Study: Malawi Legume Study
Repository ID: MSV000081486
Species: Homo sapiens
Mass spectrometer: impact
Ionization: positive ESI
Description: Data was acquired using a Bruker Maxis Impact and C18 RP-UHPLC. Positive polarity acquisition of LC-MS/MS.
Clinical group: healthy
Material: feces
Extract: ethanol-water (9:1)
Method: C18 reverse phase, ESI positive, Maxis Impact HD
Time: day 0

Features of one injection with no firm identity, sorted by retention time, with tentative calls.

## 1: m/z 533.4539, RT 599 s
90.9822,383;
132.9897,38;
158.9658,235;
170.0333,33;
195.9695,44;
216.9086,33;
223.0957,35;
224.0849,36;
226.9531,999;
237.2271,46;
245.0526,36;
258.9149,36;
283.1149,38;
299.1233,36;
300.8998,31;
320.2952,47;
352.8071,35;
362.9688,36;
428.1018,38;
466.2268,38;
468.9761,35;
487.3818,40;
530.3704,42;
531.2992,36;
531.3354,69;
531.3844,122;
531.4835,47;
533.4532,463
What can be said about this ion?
Ion formula C32H62NaO4+; adduct and structure open. This ion alone may not settle the call. Some main peaks are unassigned, so the spectrum may be mixed.

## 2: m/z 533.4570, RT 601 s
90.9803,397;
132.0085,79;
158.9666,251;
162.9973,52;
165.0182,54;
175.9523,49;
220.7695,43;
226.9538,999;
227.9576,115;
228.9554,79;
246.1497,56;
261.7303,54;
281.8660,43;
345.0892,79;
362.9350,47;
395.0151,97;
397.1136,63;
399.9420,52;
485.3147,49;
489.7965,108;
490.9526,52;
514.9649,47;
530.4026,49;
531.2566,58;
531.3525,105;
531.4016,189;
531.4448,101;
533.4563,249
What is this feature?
Tentative composition C32H62NaO4+. This ion alone may not settle the call. Some main peaks are unassigned, so the spectrum may be mixed.

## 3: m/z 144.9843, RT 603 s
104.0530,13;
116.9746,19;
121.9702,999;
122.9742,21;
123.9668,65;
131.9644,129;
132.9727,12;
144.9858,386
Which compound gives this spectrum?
Tentative composition C5H2N2NaS+. This scan alone may not settle the call. Some main peaks are unassigned, so the spectrum may be mixed.

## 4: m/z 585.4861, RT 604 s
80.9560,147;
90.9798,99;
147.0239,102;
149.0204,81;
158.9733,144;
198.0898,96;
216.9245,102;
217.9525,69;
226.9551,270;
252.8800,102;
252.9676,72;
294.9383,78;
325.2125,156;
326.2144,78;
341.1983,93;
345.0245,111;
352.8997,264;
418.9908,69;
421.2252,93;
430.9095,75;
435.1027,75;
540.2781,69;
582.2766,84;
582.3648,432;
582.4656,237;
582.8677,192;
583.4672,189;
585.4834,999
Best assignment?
Tentative composition C36H66NaO4+. This scan alone may not settle the call. Some main peaks are unassigned, so the spectrum may be mixed.

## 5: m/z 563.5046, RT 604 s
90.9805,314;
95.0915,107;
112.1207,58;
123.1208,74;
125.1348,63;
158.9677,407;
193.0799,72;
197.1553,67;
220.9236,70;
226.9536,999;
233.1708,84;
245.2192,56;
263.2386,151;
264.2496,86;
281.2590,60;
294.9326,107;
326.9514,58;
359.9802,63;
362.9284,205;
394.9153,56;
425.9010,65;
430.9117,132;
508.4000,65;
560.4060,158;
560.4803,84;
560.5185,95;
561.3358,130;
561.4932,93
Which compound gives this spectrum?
Tentative composition C36H67O4+. This scan alone may not settle the call. Some main peaks are unassigned, so the spectrum may be mixed.

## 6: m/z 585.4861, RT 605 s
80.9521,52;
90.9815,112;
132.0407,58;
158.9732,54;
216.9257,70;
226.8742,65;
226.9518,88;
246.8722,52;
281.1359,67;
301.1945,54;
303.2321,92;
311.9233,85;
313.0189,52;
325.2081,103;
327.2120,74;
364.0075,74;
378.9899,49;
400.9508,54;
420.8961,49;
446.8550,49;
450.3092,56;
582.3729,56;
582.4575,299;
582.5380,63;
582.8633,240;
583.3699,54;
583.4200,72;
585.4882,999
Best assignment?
Ion formula C36H66NaO4+; adduct and structure open. This scan alone may not settle the call.

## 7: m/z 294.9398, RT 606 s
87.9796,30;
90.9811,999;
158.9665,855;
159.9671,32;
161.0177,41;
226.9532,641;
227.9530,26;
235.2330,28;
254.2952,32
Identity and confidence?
Likely salt cluster ion: C4O4F6Na3+. (p = 0.97)

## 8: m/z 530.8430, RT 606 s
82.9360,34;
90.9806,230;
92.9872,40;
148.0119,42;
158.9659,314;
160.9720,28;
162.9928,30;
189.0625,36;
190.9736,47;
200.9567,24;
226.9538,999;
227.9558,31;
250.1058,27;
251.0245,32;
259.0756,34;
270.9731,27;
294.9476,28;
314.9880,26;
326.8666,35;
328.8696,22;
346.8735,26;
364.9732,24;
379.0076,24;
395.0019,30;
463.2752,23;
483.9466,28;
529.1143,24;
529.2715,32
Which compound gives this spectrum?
Reads as inorganic or metal-containing ion. (p = 0.80)

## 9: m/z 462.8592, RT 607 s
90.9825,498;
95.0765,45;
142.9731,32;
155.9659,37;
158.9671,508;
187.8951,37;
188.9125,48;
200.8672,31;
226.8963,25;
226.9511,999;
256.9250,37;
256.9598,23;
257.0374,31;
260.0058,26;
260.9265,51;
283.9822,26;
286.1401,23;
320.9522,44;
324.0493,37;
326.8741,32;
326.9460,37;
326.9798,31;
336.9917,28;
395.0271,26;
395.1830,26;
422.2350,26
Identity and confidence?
Reads as inorganic or metal-containing ion. (p = 0.80)

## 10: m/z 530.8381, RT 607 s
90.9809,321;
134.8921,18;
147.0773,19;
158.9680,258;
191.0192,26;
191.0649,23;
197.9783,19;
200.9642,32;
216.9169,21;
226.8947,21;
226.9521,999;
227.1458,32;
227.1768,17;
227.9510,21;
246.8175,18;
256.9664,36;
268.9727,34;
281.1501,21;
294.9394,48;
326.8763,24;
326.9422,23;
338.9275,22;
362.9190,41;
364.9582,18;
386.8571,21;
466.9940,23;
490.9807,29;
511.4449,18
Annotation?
Reads as inorganic or metal-containing ion. (p = 0.80)

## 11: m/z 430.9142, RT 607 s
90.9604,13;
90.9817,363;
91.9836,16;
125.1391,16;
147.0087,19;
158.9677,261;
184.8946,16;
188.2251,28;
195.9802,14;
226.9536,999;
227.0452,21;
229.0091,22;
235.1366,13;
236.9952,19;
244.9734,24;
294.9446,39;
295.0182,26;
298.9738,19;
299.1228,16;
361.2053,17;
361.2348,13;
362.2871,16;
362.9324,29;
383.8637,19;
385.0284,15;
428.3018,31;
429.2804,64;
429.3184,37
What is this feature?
Reads as inorganic or metal-containing ion. (p = 0.80)

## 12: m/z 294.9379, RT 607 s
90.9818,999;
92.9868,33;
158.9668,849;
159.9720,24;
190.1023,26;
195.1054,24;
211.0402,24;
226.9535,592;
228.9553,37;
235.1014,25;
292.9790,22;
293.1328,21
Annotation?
Reads as inorganic or metal-containing ion. (p = 0.80)

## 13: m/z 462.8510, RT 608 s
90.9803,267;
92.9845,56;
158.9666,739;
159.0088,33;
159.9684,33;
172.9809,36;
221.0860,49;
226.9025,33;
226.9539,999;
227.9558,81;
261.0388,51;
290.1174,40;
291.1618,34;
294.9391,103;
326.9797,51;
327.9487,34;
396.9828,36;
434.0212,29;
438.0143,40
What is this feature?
Reads as inorganic or metal-containing ion. (p = 0.80)

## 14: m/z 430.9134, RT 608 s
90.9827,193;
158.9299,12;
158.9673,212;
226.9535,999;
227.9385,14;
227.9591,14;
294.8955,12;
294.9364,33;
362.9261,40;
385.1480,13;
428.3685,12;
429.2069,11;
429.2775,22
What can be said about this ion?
Reads as inorganic or metal-containing ion. (p = 0.80)

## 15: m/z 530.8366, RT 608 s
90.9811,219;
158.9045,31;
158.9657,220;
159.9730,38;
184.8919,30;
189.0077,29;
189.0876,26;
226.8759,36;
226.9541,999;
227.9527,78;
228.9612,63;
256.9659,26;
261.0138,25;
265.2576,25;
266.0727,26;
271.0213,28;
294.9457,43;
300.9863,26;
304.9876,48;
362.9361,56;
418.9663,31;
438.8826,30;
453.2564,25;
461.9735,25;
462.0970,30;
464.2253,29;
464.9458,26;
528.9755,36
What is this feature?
Reads as inorganic or metal-containing ion. (p = 0.80)
